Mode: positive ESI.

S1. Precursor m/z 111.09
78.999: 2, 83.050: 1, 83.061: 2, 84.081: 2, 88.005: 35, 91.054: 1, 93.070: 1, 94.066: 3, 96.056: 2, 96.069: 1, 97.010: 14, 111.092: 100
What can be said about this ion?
Not annotated. RT = 8.6 min

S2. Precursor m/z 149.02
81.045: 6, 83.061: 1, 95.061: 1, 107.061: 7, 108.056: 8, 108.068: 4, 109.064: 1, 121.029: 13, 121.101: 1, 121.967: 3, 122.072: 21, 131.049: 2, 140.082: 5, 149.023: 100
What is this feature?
Unassigned. RT = 8.6 min

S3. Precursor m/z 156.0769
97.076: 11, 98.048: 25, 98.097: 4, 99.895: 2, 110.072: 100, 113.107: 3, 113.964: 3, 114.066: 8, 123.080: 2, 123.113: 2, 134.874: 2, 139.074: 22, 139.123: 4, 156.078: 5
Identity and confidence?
Small ions: 97.076 C5H9N2+. RT = 8.6 min

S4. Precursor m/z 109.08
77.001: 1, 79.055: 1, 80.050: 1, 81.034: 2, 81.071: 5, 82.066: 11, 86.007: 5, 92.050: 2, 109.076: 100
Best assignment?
Unassigned. RT = 8.6 min

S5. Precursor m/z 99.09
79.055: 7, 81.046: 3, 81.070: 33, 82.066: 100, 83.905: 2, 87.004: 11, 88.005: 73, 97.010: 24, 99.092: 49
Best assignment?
No annotation. RT = 8.6 min

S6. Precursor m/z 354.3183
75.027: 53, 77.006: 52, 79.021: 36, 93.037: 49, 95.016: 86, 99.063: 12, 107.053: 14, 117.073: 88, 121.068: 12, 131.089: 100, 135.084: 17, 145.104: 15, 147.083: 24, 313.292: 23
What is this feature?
Not annotated. RT = 8.6 min

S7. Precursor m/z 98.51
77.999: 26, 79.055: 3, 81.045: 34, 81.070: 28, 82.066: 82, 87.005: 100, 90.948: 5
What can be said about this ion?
Unassigned. RT = 8.6 min

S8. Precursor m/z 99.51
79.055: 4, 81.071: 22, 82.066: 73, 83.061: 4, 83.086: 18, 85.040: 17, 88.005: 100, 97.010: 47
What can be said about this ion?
No confident match or formula. RT = 8.6 min

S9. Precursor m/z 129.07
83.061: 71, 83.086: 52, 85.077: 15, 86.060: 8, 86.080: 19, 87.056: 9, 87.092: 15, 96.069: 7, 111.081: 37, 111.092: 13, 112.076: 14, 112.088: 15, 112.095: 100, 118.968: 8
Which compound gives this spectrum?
No confident match or formula. RT = 8.6 min

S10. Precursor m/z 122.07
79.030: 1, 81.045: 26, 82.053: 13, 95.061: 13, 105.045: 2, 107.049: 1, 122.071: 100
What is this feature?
Small ions: 95.061 C5H7N2+, 81.045 C4H5N2+. RT = 8.6 min

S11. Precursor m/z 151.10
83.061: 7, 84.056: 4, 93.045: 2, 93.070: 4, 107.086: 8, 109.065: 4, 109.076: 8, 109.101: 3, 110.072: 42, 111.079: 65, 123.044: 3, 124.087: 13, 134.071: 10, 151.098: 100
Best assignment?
Small ions: 109.076 C6H9N2+, 107.086 C8H11+, 93.070 C7H9+, 83.061 C4H7N2+. RT = 8.6 min

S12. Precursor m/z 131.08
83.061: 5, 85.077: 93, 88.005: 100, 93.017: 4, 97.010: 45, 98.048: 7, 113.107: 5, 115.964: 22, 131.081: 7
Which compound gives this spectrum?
Small ions: 85.077 C4H9N2+. RT = 8.6 min

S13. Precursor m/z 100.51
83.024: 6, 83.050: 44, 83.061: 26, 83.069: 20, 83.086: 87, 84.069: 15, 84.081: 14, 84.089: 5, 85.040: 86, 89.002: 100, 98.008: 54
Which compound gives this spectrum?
Unknown. RT = 8.6 min

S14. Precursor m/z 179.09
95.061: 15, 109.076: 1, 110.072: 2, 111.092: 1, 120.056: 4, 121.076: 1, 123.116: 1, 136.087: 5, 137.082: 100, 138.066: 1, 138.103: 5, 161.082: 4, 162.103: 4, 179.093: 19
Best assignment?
Small ions: 95.061 C5H7N2+. RT = 8.6 min

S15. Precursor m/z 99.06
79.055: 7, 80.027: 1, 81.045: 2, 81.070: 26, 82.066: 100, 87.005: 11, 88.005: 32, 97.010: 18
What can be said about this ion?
Small ions: 79.055 C6H7+. RT = 8.7 min

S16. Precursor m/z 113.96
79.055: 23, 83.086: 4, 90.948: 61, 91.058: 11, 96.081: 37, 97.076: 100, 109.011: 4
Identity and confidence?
Not annotated. RT = 8.7 min

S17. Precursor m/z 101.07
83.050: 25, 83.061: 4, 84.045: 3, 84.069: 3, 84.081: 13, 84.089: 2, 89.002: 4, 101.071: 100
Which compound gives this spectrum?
Small ions: 84.045 C4H6NO+, 83.061 C4H7N2+. RT = 8.7 min

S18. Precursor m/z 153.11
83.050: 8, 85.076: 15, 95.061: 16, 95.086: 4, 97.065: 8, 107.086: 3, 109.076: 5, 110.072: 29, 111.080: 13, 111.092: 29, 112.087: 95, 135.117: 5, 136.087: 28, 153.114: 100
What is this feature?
Small ions: 85.076 C4H9N2+. RT = 8.7 min

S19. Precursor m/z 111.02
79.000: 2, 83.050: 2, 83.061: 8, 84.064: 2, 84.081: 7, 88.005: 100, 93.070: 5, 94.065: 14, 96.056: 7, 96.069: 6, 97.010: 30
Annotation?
No confident match or formula. RT = 8.7 min

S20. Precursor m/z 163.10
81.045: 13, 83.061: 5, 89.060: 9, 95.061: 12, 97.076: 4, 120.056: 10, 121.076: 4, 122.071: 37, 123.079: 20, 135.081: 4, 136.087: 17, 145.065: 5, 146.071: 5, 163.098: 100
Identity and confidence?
Small ions: 95.061 C5H7N2+, 83.061 C4H7N2+, 81.045 C4H5N2+. RT = 8.7 min

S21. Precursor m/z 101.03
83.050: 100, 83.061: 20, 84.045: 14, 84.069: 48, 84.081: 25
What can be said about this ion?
Unassigned. RT = 8.7 min

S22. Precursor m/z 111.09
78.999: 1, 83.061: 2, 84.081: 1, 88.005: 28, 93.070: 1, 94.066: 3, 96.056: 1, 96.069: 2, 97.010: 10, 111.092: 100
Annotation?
No confident match or formula. RT = 8.7 min

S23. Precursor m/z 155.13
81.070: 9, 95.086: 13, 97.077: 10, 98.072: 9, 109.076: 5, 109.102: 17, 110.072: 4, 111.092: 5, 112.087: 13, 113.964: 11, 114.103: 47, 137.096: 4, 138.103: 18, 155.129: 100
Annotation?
Small ions: 111.092 C6H11N2+, 109.102 C8H13+, 109.076 C6H9N2+, 97.077 C5H9N2+, 95.086 C7H11+, 81.070 C6H9+. RT = 8.7 min

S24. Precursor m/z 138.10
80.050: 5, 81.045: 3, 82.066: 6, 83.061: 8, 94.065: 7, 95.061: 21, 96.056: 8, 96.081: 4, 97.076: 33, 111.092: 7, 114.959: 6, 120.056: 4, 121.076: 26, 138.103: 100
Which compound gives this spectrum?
Unassigned. RT = 8.7 min

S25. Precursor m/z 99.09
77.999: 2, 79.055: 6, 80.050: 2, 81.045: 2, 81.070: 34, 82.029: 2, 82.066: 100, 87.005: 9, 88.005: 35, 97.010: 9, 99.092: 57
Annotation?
No confident match or formula. RT = 8.7 min

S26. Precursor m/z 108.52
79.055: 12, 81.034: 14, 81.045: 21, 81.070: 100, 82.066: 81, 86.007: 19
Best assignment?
Unassigned. RT = 8.7 min

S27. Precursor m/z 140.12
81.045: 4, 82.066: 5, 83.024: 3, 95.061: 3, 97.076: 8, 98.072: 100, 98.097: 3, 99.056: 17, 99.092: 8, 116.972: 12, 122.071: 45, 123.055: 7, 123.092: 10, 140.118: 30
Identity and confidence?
Small ions: 99.092 C5H11N2+, 97.076 C5H9N2+, 82.066 C5H8N+. RT = 8.7 min

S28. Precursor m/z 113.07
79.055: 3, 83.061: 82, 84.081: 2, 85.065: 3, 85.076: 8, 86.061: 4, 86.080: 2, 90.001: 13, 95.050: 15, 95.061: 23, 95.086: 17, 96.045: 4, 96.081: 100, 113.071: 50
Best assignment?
Small ions: 95.061 C5H7N2+, 85.076 C4H9N2+, 83.061 C4H7N2+. RT = 8.7 min

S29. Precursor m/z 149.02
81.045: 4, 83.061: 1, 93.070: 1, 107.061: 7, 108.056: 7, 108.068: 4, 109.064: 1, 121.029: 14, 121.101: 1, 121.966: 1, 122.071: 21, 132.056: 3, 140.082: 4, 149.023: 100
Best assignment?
No confident match or formula. RT = 8.7 min

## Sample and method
Instrument: Q Exactive
Run details: method: Q Exactive; dose: 10 nM; run type: standard; material: mixture of 137 standard compounds
Data set: 137 Standarts QE No Background
